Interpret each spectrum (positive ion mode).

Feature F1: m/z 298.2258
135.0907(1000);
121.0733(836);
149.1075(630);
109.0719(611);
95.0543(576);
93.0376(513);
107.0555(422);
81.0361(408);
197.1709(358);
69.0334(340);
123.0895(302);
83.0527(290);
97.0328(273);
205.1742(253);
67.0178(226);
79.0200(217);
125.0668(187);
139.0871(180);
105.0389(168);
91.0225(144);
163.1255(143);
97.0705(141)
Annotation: Fragments with one fitting formula: 149.1075 C9H13N2+, 139.0871 C7H11N2O+, 69.0334 C4H5O+, 67.0178 C4H3O+. Retention time: 266 s.

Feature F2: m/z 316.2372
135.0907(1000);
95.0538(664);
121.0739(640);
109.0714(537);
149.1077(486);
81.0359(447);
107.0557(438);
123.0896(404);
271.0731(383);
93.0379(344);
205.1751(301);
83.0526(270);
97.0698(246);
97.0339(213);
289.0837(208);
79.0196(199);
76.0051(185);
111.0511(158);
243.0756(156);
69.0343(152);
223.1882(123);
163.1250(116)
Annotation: Fragments with one fitting formula: 149.1077 C9H13N2+. Retention time: 268 s.

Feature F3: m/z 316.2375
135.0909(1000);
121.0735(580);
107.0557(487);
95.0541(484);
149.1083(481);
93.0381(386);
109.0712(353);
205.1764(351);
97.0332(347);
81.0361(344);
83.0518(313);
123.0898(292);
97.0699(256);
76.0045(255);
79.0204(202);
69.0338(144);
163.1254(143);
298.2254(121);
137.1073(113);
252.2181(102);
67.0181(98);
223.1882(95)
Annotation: Precursor loses H2O to 298.2254. Fragments with one fitting formula: 137.1073 C8H13N2+, 69.0338 C4H5O+, 67.0181 C4H3O+. Retention time: 271 s.

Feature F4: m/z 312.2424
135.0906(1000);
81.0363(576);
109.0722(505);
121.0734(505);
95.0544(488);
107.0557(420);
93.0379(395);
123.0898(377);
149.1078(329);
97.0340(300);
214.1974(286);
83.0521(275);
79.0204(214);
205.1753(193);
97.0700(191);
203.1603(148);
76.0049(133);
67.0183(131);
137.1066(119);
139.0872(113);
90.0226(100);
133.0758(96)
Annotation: Fragments with one fitting formula: 149.1078 C9H13N2+, 133.0758 C8H9N2+, 67.0183 C4H3O+. Retention time: 271 s.

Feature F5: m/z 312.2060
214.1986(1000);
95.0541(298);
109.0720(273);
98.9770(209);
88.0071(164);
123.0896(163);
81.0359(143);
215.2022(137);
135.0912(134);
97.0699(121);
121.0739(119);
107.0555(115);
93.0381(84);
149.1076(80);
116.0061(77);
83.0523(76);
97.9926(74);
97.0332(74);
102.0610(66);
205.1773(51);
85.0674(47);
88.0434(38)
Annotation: Fragments with one fitting formula: 149.1076 C9H13N2+, 135.0912 C8H11N2+. Retention time: 273 s.

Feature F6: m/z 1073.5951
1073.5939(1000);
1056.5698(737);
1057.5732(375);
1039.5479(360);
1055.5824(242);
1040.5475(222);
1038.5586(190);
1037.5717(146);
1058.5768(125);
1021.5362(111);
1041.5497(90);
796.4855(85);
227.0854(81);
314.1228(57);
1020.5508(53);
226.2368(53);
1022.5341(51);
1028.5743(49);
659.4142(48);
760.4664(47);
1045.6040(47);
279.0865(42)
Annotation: Precursor loses H2O to 1055.5824, H2O + NH3 to 1038.5586, 2 H2O to 1037.5717. Retention time: 273 s.

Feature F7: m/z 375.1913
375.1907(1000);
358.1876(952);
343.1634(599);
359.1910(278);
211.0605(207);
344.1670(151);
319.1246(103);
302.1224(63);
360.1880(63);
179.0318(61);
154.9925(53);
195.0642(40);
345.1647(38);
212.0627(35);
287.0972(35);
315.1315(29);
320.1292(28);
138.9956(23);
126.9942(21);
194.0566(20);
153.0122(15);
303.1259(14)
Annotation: Tentative composition C20H27N2O5+. This ion alone may not settle the call. Confidence 0.56. Retention time: 278 s.
Fragment ions: 375.1907 C20H27N2O5+ (precursor) | 358.1876 C20H26N2O4+• | 211.0605 C10H11O5+ | 195.0642 C10H11O4+

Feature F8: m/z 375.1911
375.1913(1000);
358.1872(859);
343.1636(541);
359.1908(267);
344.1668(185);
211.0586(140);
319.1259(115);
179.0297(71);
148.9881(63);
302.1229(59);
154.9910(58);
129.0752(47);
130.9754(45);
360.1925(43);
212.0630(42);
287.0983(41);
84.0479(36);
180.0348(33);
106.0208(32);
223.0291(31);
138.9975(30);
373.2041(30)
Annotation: Tentative composition C20H27N2O5+. This ion alone may not settle the call. Retention time: 279 s.

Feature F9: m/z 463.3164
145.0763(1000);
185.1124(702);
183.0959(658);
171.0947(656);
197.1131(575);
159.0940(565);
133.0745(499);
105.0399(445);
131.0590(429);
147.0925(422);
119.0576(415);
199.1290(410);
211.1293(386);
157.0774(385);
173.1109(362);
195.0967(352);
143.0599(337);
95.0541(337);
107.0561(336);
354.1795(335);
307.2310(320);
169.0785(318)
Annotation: Fragments with one fitting formula: 145.0763 C9H9N2+, 143.0599 C9H7N2+. Retention time: 280 s.

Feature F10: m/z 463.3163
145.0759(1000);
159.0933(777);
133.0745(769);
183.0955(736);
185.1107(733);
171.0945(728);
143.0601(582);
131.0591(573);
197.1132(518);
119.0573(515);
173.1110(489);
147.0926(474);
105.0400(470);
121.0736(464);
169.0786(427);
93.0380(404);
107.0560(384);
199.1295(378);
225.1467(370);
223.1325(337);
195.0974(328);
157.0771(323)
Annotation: Fragments with one fitting formula: 145.0759 C9H9N2+, 143.0601 C9H7N2+. Retention time: 282 s.

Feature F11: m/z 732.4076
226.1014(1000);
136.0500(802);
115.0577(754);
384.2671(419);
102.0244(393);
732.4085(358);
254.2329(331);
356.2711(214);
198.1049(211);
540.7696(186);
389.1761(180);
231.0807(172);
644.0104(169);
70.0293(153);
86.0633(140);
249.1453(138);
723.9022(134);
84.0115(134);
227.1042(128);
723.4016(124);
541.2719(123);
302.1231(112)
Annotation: Fragments with one fitting formula: 136.0500 C6H6N3O+, 70.0293 C3H4NO+. Retention time: 283 s.

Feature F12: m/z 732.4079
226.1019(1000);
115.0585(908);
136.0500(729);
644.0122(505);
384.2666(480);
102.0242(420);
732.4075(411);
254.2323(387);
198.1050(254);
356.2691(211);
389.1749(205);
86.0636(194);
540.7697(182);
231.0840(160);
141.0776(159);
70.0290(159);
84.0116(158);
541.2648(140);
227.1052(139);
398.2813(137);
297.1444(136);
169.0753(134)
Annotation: Fragments with one fitting formula: 136.0500 C6H6N3O+, 70.0290 C3H4NO+. Retention time: 285 s.

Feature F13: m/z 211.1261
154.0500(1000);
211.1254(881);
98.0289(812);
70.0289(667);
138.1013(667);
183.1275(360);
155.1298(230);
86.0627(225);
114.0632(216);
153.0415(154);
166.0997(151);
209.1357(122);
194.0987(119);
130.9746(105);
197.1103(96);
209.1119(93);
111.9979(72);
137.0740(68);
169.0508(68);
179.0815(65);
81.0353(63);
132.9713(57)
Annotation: Precursor loses NH3 to 194.0987. Retention time: 286 s.

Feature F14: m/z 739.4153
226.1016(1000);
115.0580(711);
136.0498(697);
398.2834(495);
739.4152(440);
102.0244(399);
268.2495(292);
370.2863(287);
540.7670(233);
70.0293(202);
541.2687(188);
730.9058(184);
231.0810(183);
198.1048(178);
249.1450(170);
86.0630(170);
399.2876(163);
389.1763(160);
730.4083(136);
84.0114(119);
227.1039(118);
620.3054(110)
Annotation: Fragments with one fitting formula: 70.0293 C3H4NO+. Retention time: 288 s.

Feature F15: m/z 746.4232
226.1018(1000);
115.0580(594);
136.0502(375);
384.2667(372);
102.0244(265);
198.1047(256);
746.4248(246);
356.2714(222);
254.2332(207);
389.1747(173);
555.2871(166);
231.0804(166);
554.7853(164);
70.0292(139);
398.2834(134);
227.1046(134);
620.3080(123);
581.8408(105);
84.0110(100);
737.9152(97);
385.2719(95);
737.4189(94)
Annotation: Fragments with one fitting formula: 136.0502 C6H6N3O+, 70.0292 C3H4NO+. Retention time: 290 s.

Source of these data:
Organism or sample type: Bacillus sp.
Mass spectrometer: impact HD
Medium: TSB
Setting: human skin isolate
Extract: SPE HLB, 100% MeOH elution
Material: culture extract of skin isolate
Title: Human Skin Microbiome Isolates
